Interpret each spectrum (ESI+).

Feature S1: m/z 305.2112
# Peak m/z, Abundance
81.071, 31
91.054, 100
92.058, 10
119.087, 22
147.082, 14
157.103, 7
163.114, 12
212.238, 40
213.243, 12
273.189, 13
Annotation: Ion C19H29O3+, likely [M+H]+ of C19H28O3; structure open. A better scan would help confirm this. Confidence 0.71. tR 397 s.
Peak assignments: m/z 81.071 C6H9+ | m/z 91.054 C7H7+ | m/z 119.087 C9H11+ | m/z 147.082 C10H11O+

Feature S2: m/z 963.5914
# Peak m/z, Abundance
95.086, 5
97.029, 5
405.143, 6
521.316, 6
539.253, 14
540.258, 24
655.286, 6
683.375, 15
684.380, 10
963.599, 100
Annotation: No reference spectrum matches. No confident formula. Low-mass fragments fit 97.029 C5H5O2+, 95.086 C7H11+. tR 397 s.

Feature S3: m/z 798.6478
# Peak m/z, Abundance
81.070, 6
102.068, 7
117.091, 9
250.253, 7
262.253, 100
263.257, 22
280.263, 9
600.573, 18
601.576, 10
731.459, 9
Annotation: Tentatively the lipid HexCer 40:2;O3 (C46H87NO9, [M+H]+). A better scan would help confirm this. Confidence 0.57. tR 398 s.
Peak assignments: m/z 81.070 C6H9+ | m/z 117.091 C6H13O2+ | m/z 250.253 C17H32N+ | m/z 262.253 C18H32N+ | m/z 280.263 C18H34NO+ | m/z 600.573 C40H74NO2+ | m/z 601.576 C37H77O5+

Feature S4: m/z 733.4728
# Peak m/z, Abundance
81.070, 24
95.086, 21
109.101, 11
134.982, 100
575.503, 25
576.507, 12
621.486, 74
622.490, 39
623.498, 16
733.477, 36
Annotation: Tentatively CCCCCC=CCC=CCCCCCCCC(=O)OCC(COP(=O)(O)OC)OC(=O)CCCCCCCC=CCC=CCCCCC or a related isomer (C40H71O8P, [M+Na]+). A better scan would help confirm this. Confidence 0.54. tR 398 s.
Candidates for C40H71O8P [M+Na]+, with the chance of each: CCCCCC=CCC=CCCCCCCCC(=O)OCC(COP(=O)(O)OC)OC(=O)CCCCCCCC=CCC=CCCCCC: 54% | CCC=CCC=CCC=CCCCCCCCCCC(=O)OC(COC(=O)CCCCCCCC=CCCCCCC)COP(=O)(O)OC: 3% | something else: 43%
Peak assignments: m/z 81.070 C6H9+ | m/z 95.086 C7H11+ | m/z 109.101 C8H13+ | m/z 134.982 CH5NaO4P+ | m/z 623.498 C39H68NaO4+ | m/z 733.477 C40H71NaO8P+ precursor

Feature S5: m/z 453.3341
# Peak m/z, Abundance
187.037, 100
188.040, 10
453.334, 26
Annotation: Ion C28H46NaO3+, likely [M+Na]+ of C28H46O3; structure open. Another ion of the same compound would help confirm this. Confidence 0.71. tR 398 s.
Peak assignments: m/z 187.037 C9H8NaO3+ | m/z 453.334 C28H46NaO3+ precursor

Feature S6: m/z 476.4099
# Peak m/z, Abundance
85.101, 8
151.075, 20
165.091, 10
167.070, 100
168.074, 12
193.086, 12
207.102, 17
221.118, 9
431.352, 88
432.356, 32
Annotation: Ion formula probably C30H54NO3+. This spectrum alone may not be enough to confirm it. Confidence 0.55. tR 399 s.
Peak assignments: m/z 85.101 C6H13+ | m/z 151.075 C9H11O2+ | m/z 165.091 C10H13O2+ | m/z 167.070 C9H11O3+ | m/z 193.086 C11H13O3+ | m/z 207.102 C12H15O3+ | m/z 221.118 C13H17O3+ | m/z 431.352 C28H47O3+ (C2H7N lost)

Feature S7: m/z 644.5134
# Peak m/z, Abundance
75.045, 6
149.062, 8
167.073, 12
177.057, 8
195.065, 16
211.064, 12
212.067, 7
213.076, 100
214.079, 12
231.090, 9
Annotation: Ion C36H70NO8+, likely [M+NH4]+ of C36H66O8; structure open. Confidence 0.75. tR 401 s.
Peak assignments: m/z 75.045 C3H7O2+ | m/z 167.073 C12H9N+• | m/z 195.065 C10H11O4+ | m/z 213.076 C10H13O5+

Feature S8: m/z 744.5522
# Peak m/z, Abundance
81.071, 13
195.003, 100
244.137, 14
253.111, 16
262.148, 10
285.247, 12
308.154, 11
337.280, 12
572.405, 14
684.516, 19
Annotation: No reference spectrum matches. No confident formula. Low-mass fragments fit 81.071 C6H9+. tR 401 s.

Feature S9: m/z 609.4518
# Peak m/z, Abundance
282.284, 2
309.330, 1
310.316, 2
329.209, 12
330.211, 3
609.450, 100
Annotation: Ion formula probably C37H62NaO5+. Another ion of the same compound would help confirm this. Confidence 0.84. tR 401 s.
Peak assignments: m/z 329.209 C19H30NaO3+ | m/z 609.450 C37H62NaO5+ precursor

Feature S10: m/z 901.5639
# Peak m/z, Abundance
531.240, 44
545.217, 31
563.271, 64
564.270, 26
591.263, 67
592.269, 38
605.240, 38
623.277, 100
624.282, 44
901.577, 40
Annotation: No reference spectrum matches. No confident formula. tR 402 s.

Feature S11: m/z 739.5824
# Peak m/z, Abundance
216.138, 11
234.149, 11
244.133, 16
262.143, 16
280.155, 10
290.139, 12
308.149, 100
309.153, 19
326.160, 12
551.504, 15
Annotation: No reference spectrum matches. Ranked ion formulas (unconfirmed): C42H79N2O8+ (score 0.16, explains 94%). tR 403 s.

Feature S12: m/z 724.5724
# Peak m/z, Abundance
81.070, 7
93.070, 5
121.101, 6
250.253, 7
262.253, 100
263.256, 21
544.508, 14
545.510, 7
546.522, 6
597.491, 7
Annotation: Likely the lipid HexCer 36:3;O2 (C42H77NO8, [M+H]+). Confidence 0.71. tR 407 s.
Peak assignments: m/z 81.070 C6H9+ | m/z 93.070 C7H9+ | m/z 121.101 C9H13+ | m/z 250.253 C17H32N+ | m/z 262.253 C18H32N+ | m/z 544.508 C36H66NO2+ | m/z 545.510 C40H65+ | m/z 546.522 C36H68NO2+ | m/z 597.491 C39H65O4+

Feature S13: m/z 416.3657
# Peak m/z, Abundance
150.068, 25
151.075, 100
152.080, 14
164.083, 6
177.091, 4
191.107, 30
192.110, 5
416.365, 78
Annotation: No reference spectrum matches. Ranked ion formulas (unconfirmed): C24H51NO2P+ (score 0.09, explains 82%). tR 408 s.

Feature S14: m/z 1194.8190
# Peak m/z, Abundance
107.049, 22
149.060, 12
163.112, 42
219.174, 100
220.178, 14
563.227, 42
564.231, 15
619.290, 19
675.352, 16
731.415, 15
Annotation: Likely Antioxidant 1010, CC(C)(C)c1cc(CCC(=O)OCC(COC(=O)CCc2cc(C(C)(C)C)c(O)c(C(C)(C)C)c2)(COC(=O)CCc2cc(C(C)(C)C)c(O)c(C(C)(C)C)c2)COC(=O)CCc2cc(C(C)(C)C)c(O)c(C(C)(C)C)c2)cc(C(C)(C)C)c1O (C73H108O12, [M+NH4]+). Confidence 0.84. tR 408 s.
Candidates for C73H108O12 [M+NH4]+, with the chance of each: Antioxidant 1010, CC(C)(C)c1cc(CCC(=O)OCC(COC(=O)CCc2cc(C(C)(C)C)c(O)c(C(C)(C)C)c2)(COC(=O)CCc2cc(C(C)(C)C)c(O)c(C(C)(C)C)c2)COC(=O)CCc2cc(C(C)(C)C)c(O)c(C(C)(C)C)c2)cc(C(C)(C)C)c1O: 84% | something else: 16%
Peak assignments: m/z 107.049 C7H7O+ hydroxybenzyl | m/z 149.060 C9H9O2+ | m/z 163.112 C11H15O+ | m/z 219.174 C15H23O+ | m/z 675.352 C40H51O9+ | m/z 731.415 C44H59O9+

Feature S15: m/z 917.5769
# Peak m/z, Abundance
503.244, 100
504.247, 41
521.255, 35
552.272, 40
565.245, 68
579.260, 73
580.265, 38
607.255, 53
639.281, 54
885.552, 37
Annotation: Ion formula probably C56H77N4O7+. Confidence 0.54. tR 409 s.
Candidates for C56H76N4O7 [M+H]+, with the chance of each: C=Cc1c(C)c2cc3nc(c4c5nc(cc6[nH]c(cc1[nH]2)c(C)c6CC)C(C)=C5C(=O)OC4(OC)C(=O)OC)C(CCC(=O)OCC=C(C)CCCC(C)CCCC(C)CCCC(C)C)C3C: 26% | C=Cc1c2[nH]c(c1C)C=C1N=C(C(=C(O)C(=O)OC)C3=NC(=CC4=NC(=C2)C(C)=C4CC)C(C)=C3C(=O)OC)C(CCC(=O)OCC=C(C)CCCC(C)CCCC(C)CCCC(C)C)C1C: 4% | something else: 70%
Peak assignments: m/z 565.245 C33H33N4O5+ | m/z 579.260 C34H35N4O5+ | m/z 580.265 C34H36N4O5+• | m/z 607.255 C35H35N4O6+ | m/z 639.281 C36H39N4O7+ | m/z 885.552 C55H73N4O6+ (CH4O lost)

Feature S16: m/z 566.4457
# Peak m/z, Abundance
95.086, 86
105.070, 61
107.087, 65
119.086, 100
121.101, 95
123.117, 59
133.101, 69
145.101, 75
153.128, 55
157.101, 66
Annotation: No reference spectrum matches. No confident formula. Low-mass fragments fit 157.101 C12H13+, 145.101 C11H13+, 133.101 C10H13+, 123.117 C9H15+, 121.101 C9H13+, 119.086 C9H11+, 105.070 C8H9+, 95.086 C7H11+. tR 411 s.

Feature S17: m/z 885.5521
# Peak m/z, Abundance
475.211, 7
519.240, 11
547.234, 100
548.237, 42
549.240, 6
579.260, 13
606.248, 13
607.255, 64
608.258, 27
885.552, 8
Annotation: Ion C55H73N4O6+, likely [M+H]+ of C55H72N4O6; structure open. Confidence 0.88. tR 412 s.
Candidates for C55H72N4O6 [M+H]+, with the chance of each: C=CC1=C(C)C2=NC1=CC1=NC(=C(CC)C1=CO)C=c1[nH]c3c(c1C)C(=O)C(C(=O)OC)C=3C1=NC(=C2)C(C)C1CCC(=O)OCC=C(C)CCCC(C)CCCC(C)CCCC(C)C: 30% | C=CC1=C(C)C2=NC1=CC1=NC(=CC3=NC4=C(C5=NC(=C2)C(C)C5CCC(=O)OCC=C(C)CCCC(C)CCCC(C)CCCC(C)C)C(O)(C(=O)OC)C(=O)C4=C3C)C(CC)=C1C: 7% | C=CC1=C2C=C3N=C(C=c4[nH]c5c(c4C)C(=O)C(C(=O)OC)C=5C4=NC(=CC(=N2)C1=CO)C(C)C4CCC(=O)OCC=C(C)CCCC(C)CCCC(C)CCCC(C)C)C(CC)=C3C: 4% | something else: 59%
Peak assignments: m/z 519.240 C32H31N4O3+ | m/z 547.234 C33H31N4O4+ | m/z 579.260 C34H35N4O5+ | m/z 606.248 C35H34N4O6+• | m/z 607.255 C35H35N4O6+ | m/z 885.552 C55H73N4O6+ precursor

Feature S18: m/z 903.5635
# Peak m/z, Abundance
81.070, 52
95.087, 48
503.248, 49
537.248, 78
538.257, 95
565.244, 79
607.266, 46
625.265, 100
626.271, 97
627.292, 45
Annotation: Ion C55H75N4O7+, likely [M+H]+ of C55H74N4O7; structure open. A better scan would help confirm this. Confidence 0.70. tR 415 s.
Candidates for C55H74N4O7 [M+H]+, with the chance of each: C=Cc1c(C)c2cc3nc(c4c5nc(cc6[nH]c(cc1[nH]2)c(C)c6CC)C(C)=C5C(=O)OC4(O)C(=O)OC)C(CCC(=O)OCC=C(C)CCCC(C)CCCC(C)CCCC(C)C)C3C: 7% | CCC1=C(C)C2=NC1=CC1=C(C)C3=C(O)C(O)(C(=O)OC)C(=C4NC(=CC5=NC(=C2)C(C(C)=O)=C5C)C(C)C4CCC(=O)OCC=C(C)CCCC(C)CCCC(C)CCCC(C)C)C3=N1: 4% | something else: 89%
Peak assignments: m/z 81.070 C6H9+ | m/z 95.087 C7H11+ | m/z 537.248 C32H33N4O4+ | m/z 565.244 C33H33N4O5+ | m/z 607.266 C38H39O7+ | m/z 625.265 C35H37N4O7+ | m/z 626.271 C35H38N4O7+• | m/z 627.292 C36H41N3O7+•

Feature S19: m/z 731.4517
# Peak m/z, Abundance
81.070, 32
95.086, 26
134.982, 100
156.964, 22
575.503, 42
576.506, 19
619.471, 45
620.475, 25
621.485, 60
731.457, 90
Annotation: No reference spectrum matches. No confident formula. Low-mass fragments fit 95.086 C7H11+, 81.070 C6H9+. tR 416 s.

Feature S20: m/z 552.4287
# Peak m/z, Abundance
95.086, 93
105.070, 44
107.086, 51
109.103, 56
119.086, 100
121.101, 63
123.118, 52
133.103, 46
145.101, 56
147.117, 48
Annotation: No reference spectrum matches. No confident formula. Low-mass fragments fit 147.117 C11H15+, 145.101 C11H13+, 121.101 C9H13+, 119.086 C9H11+, 107.086 C8H11+, 105.070 C8H9+, 95.086 C7H11+. tR 417 s.

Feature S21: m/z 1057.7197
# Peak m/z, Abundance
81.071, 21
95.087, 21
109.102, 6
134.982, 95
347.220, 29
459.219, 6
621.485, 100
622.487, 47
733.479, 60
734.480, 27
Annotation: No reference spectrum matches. No confident formula. Low-mass fragments fit 109.102 C8H13+, 95.087 C7H11+, 81.071 C6H9+. tR 417 s.

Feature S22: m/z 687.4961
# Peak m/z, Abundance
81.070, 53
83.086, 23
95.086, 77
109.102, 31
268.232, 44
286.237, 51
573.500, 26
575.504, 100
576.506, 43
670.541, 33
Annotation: Ion C38H72O8P+, likely [M+H]+ of C38H71O8P; structure open. A better scan would help confirm this. Confidence 0.79. tR 417 s.
Candidates for C38H71O8P [M+H]+, with the chance of each: CCCCCC=CCC=CCCCCCCCC(=O)OC(COC(=O)CCCCCCCCCCCCCCC)COP(=O)(O)OC: 15% | CCCCCCCC=CCCCCCCCC(=O)OCC(COP(=O)(O)OC)OC(=O)CCCCCCCC=CCCCCCCC: 3% | something else: 82%
Peak assignments: m/z 81.070 C6H9+ | m/z 83.086 C6H11+ | m/z 95.086 C7H11+ | m/z 109.102 C8H13+ | m/z 573.500 C34H70O4P+ | m/z 575.504 C37H67O4+

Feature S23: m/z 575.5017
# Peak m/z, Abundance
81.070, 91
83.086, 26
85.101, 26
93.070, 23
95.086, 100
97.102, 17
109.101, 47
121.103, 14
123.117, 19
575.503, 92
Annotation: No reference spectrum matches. No confident formula. Low-mass fragments fit 123.117 C9H15+, 109.101 C8H13+, 97.102 C7H13+, 95.086 C7H11+, 93.070 C7H9+, 85.101 C6H13+, 83.086 C6H11+, 81.070 C6H9+. tR 418 s.

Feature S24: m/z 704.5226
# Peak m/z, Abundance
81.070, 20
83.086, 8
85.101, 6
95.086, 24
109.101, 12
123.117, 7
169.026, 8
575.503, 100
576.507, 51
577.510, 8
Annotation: Tentatively CCCCCC=CCC=CCCCCCCCC(=O)OC(COC(=O)CCCCCCCCCCCCCCC)COP(=O)(O)OC or a related isomer (C38H71O8P, [M+NH4]+). Confidence 0.54. tR 419 s.
Candidates for C38H71O8P [M+NH4]+, with the chance of each: CCCCCC=CCC=CCCCCCCCC(=O)OC(COC(=O)CCCCCCCCCCCCCCC)COP(=O)(O)OC: 54% | CCCCCC=CCC=CCCCCCCCC(=O)OCC(COP(=O)(O)OC)OC(=O)CCCCCCCCCCCCCCC (in silico): 4% | CCCCCC=CCCCCCCCC(=O)OCC(COP(=O)(O)OC)OC(=O)CCCCCCCC=CCCCCCCCCC: 3% | something else: 39%
Peak assignments: m/z 81.070 C6H9+ | m/z 83.086 C6H11+ | m/z 85.101 C6H13+ | m/z 95.086 C7H11+ | m/z 109.101 C8H13+ | m/z 123.117 C9H15+ | m/z 169.026 C4H10O5P+ | m/z 575.503 C37H67O4+

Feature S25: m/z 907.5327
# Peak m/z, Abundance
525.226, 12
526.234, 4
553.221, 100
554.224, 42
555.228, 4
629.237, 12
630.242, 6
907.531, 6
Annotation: Ion formula probably C55H72N4NaO6+. Confidence 0.51. tR 419 s.
Candidates for C55H72N4O6 [M+Na]+, with the chance of each: Pheophytin-b, C=Cc1c(C)c2cc3nc(c4c5[nH]c(cc6nc(cc1[nH]2)C(C=O)=C6CC)c(C)c5C(=O)C4C(=O)OC)C(CCC(=O)OCC=C(C)CCCC(C)CCCC(C)CCCC(C)C)C3C: 13% | something else: 87%

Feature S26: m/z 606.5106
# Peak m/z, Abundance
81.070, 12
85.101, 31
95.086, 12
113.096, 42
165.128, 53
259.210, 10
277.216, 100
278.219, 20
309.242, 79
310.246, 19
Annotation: Ion C37H68NO5+, likely [M+NH4]+ of C37H64O5; structure open. Likely class: Glycerolipids. Confidence 0.78. tR 419 s.
Peak assignments: m/z 81.070 C6H9+ | m/z 85.101 C6H13+ | m/z 95.086 C7H11+ | m/z 113.096 C7H13O+ | m/z 165.128 C11H17O+ | m/z 277.216 C18H29O2+ | m/z 309.242 C19H33O3+

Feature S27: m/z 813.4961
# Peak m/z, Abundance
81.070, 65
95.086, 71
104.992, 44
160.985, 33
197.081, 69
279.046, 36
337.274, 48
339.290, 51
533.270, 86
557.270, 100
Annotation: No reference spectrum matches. No confident formula. Low-mass fragments fit 95.086 C7H11+, 81.070 C6H9+. tR 420 s.

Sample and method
Sample origin: Zea mays
Instrument: Q-Exactive
Study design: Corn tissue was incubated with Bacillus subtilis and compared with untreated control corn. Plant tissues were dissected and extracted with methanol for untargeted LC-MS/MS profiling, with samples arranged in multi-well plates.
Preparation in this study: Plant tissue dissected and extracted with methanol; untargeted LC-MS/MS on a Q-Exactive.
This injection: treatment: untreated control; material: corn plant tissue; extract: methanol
Dataset: Corn-Bacillus Interaction V
